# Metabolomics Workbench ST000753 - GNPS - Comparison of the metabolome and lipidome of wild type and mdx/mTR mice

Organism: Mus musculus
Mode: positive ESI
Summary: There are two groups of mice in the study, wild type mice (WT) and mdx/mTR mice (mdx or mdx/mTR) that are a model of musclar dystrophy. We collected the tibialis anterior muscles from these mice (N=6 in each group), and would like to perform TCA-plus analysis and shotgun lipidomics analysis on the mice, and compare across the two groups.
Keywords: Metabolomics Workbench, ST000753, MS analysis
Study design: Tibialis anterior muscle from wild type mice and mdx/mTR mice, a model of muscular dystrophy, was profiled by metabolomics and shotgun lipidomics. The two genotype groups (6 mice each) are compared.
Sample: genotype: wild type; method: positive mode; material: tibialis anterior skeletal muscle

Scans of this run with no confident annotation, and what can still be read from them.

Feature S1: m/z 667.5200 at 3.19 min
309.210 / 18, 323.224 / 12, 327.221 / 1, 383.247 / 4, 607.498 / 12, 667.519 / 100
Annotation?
Losses from the precursor: C2H4O2 to 607.498. Ranked ion formulas (unconfirmed): C36H77O6P2+ (score 0.20, explains 100%).

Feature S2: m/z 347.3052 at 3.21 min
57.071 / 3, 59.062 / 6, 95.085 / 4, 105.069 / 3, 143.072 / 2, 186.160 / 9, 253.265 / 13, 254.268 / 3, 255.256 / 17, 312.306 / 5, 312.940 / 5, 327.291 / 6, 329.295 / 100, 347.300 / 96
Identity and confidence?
Losses from the precursor: H2O to 329.295. Ranked ion formulas (unconfirmed): C22H39N2O+ (score 0.93, explains 53%). Top candidate: [M+H]+ of C22H38N2O. Under C22H39N2O+: fragment formulas: 329.295 C22H37N2+, 253.265 C16H33N2+, 95.085 C7H11+.

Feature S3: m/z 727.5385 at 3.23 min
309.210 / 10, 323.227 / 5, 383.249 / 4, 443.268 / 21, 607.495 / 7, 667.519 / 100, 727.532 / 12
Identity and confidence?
Losses from the precursor: C2H4O2 to 667.519. Ranked ion formulas (unconfirmed): C38H81O8P2+ (score 0.11, explains 100%).

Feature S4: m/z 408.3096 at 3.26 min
57.074 / 3, 71.087 / 3, 113.133 / 4, 149.022 / 100 = C8H5O3+, 167.033 / 16 = C8H7O4+, 221.174 / 7 = C11H25O4+, 250.179 / 10 = C15H24NO2+, 266.170 / 3, 279.157 / 14, 294.162 / 2, 307.246 / 12, 367.295 / 7, 391.283 / 63 = C24H39O4+, 391.346 / 5
What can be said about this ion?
C24H42NO4+; most likely C24H38O4 as [M+NH4]+. No structure assigned. Estimated probability 0.86.
Structure candidates for C24H38O4 [M+NH4]+, most likely first: 0.30 Bis(2-ethylhexyl) terephthalate, CCCCC(CC)COC(=O)c1ccc(C(=O)OCC(CC)CCCC)cc1 | 0.09 bis(2-ethylhexyl) benzene-1,3-dicarboxylate, CCCCC(CC)COC(=O)c1cccc(C(=O)OCC(CC)CCCC)c1 | 0.06 dioctyl benzene-1,4-dicarboxylate, CCCCCCCCOC(=O)c1ccc(C(=O)OCCCCCCCC)cc1 | 0.04 bis(6-methylheptyl) benzene-1,3-dicarboxylate, CC(C)CCCCCOC(=O)c1cccc(C(=O)OCCCCCC(C)C)c1 | 0.04 dioctyl benzene-1,3-dicarboxylate, CCCCCCCCOC(=O)c1cccc(C(=O)OCCCCCCCC)c1 | 0.47 none of these

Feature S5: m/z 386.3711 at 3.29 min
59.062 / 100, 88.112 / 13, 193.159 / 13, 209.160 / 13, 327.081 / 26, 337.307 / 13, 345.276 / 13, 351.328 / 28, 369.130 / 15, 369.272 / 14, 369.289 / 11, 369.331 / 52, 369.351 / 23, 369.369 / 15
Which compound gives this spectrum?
Small ions: 88.112 C5H14N+.

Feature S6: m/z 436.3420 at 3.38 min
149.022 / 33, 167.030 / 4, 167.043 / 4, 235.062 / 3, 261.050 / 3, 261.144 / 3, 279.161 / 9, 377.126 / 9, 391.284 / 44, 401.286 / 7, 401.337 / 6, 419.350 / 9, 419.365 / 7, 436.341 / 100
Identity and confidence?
Tentative composition C26H46NO4+. This scan alone may not settle the call.

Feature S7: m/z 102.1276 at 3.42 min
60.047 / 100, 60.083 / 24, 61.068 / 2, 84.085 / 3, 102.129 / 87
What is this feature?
Tentative composition C6H16N+.

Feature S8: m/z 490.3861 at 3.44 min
88.115 / 3, 100.112 / 36 = C6H14N+, 109.105 / 2, 217.101 / 3 = C17H13+, 313.274 / 23 = C19H37O3+, 317.117 / 3, 430.245 / 2, 455.332 / 46, 455.352 / 26 = C30H47O3+, 455.380 / 2, 473.285 / 2, 473.334 / 4, 473.365 / 13 = C30H49O4+, 490.388 / 100 = C30H52NO4+ precursor
Annotation?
Tentative composition C30H52NO4+. This scan alone may not settle the call. Estimated probability 0.68.

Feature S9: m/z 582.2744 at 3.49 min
215.144 / 2, 223.051 / 6 = C11H12O3P+, 279.115 / 6, 453.124 / 7 = C21H27O7P2+, 509.185 / 27 = C25H35O7P2+, 565.249 / 100 = C29H43O7P2+, 582.275 / 27 = C29H46NO7P2+ precursor
Best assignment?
Tentative composition C29H46NO7P2+. Estimated probability 0.59.

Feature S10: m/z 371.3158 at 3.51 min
59.061 / 28, 71.087 / 6, 88.112 / 6, 101.060 / 13 = C5H9O2+, 111.044 / 28 = C6H7O2+, 129.055 / 72 = C6H9O3+, 147.063 / 27, 241.180 / 25 = C14H25O3+, 259.192 / 27 = C14H27O4+, 268.972 / 8, 322.285 / 6, 354.308 / 8, 354.341 / 22, 371.316 / 100 = C22H43O4+ precursor
What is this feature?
C22H43O4+; most likely C22H42O4 as [M+H]+. No structure assigned. This scan alone may not settle the call. Estimated probability 0.93.
Structure candidates for C22H42O4 [M+H]+, most likely first: 0.30 Di(2-ethylhexyl) adipate, CCCCC(CC)COC(=O)CCCCC(=O)OCC(CC)CCCC | 0.12 Dioctyl adipate, CCCCCCCCOC(=O)CCCCC(=O)OCCCCCCCC | 0.03 bis(3-methylheptyl) hexanedioate, CCCCC(C)CCOC(=O)CCCCC(=O)OCCC(C)CCCC | 0.55 none of these

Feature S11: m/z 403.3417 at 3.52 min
59.063 / 9, 97.105 / 4, 109.100 / 4, 123.117 / 3, 125.106 / 6, 184.066 / 4, 298.940 / 9, 301.133 / 5, 343.266 / 3, 354.294 / 3, 368.334 / 8, 385.330 / 100 = C23H45O4+, 386.329 / 6, 386.340 / 6
Identity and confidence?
Tentative composition C23H47O5+. Estimated probability 0.75.
Structure candidates for C23H46O5 [M+H]+, most likely first: 0.16 [2-hydroxy-3-(2-hydroxyethoxy)propyl] octadecanoate, CCCCCCCCCCCCCCCCCC(=O)OCC(O)COCCO | 0.08 1,2,3,5-tetrahydroxytricosan-4-one, CCCCCCCCCCCCCCCCCCC(O)C(=O)C(O)C(O)CO | 0.06 1,3-bis(1-hydroxydecoxy)propan-2-one, CCCCCCCCCC(O)OCC(=O)COC(O)CCCCCCCCC | 0.05 1,3-dihydroxy-2,2-bis(hydroxymethyl)henicosan-4-one, CCCCCCCCCCCCCCCCCC(=O)C(O)C(CO)(CO)CO | 0.65 none of these

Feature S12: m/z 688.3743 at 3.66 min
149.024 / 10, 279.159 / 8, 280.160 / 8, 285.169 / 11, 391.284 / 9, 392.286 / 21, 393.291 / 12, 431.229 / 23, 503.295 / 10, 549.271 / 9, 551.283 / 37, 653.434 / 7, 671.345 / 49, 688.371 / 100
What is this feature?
Losses from the precursor: NH3 to 671.345.

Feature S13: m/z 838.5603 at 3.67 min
184.073 / 10 = C5H15NO4P+, 653.543 / 1, 697.505 / 2, 802.525 / 1, 820.548 / 19 = C46H79NO9P+, 838.559 / 100 = C46H81NO10P+ precursor
What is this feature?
Probably PC 38:6;O2, C46H80NO10P, as [M+H]+. Estimated probability 0.81.

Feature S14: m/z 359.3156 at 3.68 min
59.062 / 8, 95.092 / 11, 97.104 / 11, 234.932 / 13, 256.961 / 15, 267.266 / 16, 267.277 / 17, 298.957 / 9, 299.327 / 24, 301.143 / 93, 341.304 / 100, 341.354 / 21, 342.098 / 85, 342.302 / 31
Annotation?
Tentatively the lipid MG 18:0 (C21H42O4, [M+H]+).

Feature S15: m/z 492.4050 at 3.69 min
101.108 / 4, 102.128 / 100 = C6H16N+, 149.024 / 2, 475.296 / 3, 475.325 / 2, 492.403 / 81 = C30H54NO4+ precursor
What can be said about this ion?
Tentative composition C30H54NO4+. This scan alone may not settle the call. Estimated probability 0.74.

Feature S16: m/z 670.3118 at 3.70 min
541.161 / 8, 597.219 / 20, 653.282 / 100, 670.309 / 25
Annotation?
Losses from the precursor: NH3 to 653.282. Ranked ion formulas (unconfirmed): C38H44N3O8+ (score 0.17, explains 100%).

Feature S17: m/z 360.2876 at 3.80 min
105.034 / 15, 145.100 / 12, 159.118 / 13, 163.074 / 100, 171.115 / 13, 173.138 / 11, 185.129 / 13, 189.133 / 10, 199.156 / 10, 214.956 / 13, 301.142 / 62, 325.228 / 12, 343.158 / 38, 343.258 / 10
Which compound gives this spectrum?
Tentative composition C23H38NO2+. This scan alone may not settle the call.

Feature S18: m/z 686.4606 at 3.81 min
149.023 / 24 = C8H5O3+, 167.032 / 5, 205.083 / 7, 261.146 / 2, 279.157 / 31 = C16H23O4+, 391.284 / 100 = C24H39O4+, 408.309 / 6 = C24H42NO4+
Annotation?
Tentative composition C40H64NO8+. Another ion of the same compound would help confirm this. Estimated probability 0.60.

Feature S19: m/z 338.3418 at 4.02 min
59.063 / 9, 60.066 / 1, 60.081 / 2 = C3H10N+, 69.071 / 1, 83.086 / 1 = C6H11+, 95.084 / 1, 97.100 / 2 = C7H13+, 135.116 / 2 = C10H15+, 149.132 / 2 = C11H17+, 163.149 / 1 = C12H19+, 256.261 / 3, 303.303 / 7 = C22H39+, 321.316 / 13 = C22H41O+, 338.342 / 100 = C22H44NO+ precursor
Best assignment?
Tentatively the lipid FA 22:1 amide (C22H43NO, [M+H]+). Estimated probability 0.65.

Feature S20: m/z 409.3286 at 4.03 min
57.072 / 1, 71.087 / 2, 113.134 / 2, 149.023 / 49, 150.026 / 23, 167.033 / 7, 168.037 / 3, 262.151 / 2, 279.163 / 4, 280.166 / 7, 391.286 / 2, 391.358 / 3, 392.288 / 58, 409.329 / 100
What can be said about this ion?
Tentative composition C23H46NaO4+. Another ion of the same compound would help confirm this.

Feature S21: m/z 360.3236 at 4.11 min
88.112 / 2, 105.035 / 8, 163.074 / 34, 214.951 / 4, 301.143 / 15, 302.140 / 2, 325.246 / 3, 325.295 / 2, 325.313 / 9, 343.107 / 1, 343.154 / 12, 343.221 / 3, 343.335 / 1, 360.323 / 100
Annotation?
Tentative composition C22H43NNaO+. Another ion of the same compound would help confirm this.

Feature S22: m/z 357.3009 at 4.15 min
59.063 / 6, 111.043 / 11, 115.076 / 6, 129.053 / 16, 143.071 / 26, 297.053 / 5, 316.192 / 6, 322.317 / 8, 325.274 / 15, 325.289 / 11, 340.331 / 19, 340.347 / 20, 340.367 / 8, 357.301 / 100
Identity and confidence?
Tentative composition C21H41O4+.

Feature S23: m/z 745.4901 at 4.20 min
163.111 / 3, 219.174 / 86 = C15H23O+, 672.395 / 3, 728.461 / 16 = C44H62N3O6+, 745.490 / 100 = C44H65N4O6+ precursor
What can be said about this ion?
Tentatively CC(C)(C)c1cc(Cn2c(=O)n(Cc3cc(C(C)(C)C)c(O)c(C(C)(C)C)c3)c(=O)n(Cc3cc(C(C)(C)C)c(O)c(C(C)(C)C)c3)c2=O)ccc1O (C44H61N3O6, [M+NH4]+). Class: Benzene and substituted derivatives. Estimated probability 0.67.
Structure candidates for C44H61N3O6 [M+NH4]+, most likely first: 0.67 CC(C)(C)c1cc(Cn2c(=O)n(Cc3cc(C(C)(C)C)c(O)c(C(C)(C)C)c3)c(=O)n(Cc3cc(C(C)(C)C)c(O)c(C(C)(C)C)c3)c2=O)ccc1O | 0.33 none of these

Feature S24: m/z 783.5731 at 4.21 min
184.074 / 5, 393.298 / 56, 413.265 / 27 = C24H38NaO4+, 624.469 / 3, 642.489 / 1, 642.514 / 2, 765.506 / 2, 765.535 / 5, 783.570 / 100 = C46H80NaO8+ precursor
Identity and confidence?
C46H80NaO8+; most likely C46H80O8 as [M+Na]+. No structure assigned. Estimated probability 0.82.

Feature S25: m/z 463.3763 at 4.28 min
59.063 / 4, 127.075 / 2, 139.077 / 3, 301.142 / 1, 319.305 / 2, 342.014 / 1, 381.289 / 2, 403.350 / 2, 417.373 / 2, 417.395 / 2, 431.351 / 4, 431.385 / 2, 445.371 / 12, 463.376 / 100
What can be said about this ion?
Tentative composition C27H52NaO4+. Another ion of the same compound would help confirm this.

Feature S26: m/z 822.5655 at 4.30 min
184.072 / 17 = C5H15NO4P+, 804.556 / 76 = C46H79NO8P+, 822.564 / 100 = C46H81NO9P+ precursor
Best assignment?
C46H81NO9P+; most likely C46H80NO9P as [M+H]+. No structure assigned. Class: Glycerophospholipids. Estimated probability 0.95.

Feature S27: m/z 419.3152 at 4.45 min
57.071 / 4, 71.087 / 10, 85.101 / 8 = C6H13+, 127.147 / 12 = C9H19+, 149.023 / 54 = C8H5O3+, 167.032 / 6, 252.243 / 1, 275.165 / 12 = C17H23O3+, 293.173 / 16 = C17H25O4+, 360.325 / 4, 360.340 / 1, 419.316 / 100 = C26H43O4+ precursor
What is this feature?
Likely Diisononyl phthalate, CC(C)CCCCCCOC(=O)c1ccccc1C(=O)OCCCCCCC(C)C or a close isomer (C26H42O4, [M+H]+). Estimated probability 0.76.
Structure candidates for C26H42O4 [M+H]+, most likely first: 0.76 Diisononyl phthalate, CC(C)CCCCCCOC(=O)c1ccccc1C(=O)OCCCCCCC(C)C | 0.08 Bis(3,5,5-trimethylhexyl) phthalate, CC(CCOC(=O)c1ccccc1C(=O)OCCC(C)CC(C)(C)C)CC(C)(C)C | 0.16 none of these

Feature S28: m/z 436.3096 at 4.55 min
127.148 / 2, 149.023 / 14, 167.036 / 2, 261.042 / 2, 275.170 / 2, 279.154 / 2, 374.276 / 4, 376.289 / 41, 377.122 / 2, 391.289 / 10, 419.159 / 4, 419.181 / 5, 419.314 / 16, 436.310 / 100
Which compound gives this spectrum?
Losses from the precursor: CH3NO to 391.289, C2H4O2 to 376.289.

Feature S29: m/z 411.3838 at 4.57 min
57.077 / 2, 59.060 / 2, 67.056 / 5, 88.110 / 2, 88.115 / 2, 107.090 / 2, 109.102 / 47 = C8H13+, 127.111 / 11 = C8H15O+, 267.261 / 4, 267.278 / 3, 369.324 / 2, 393.370 / 13, 394.309 / 2, 411.385 / 100 = C26H51O3+ precursor
Which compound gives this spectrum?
The ion is C26H51O3+. This scan alone may not settle the call. Estimated probability 0.95.
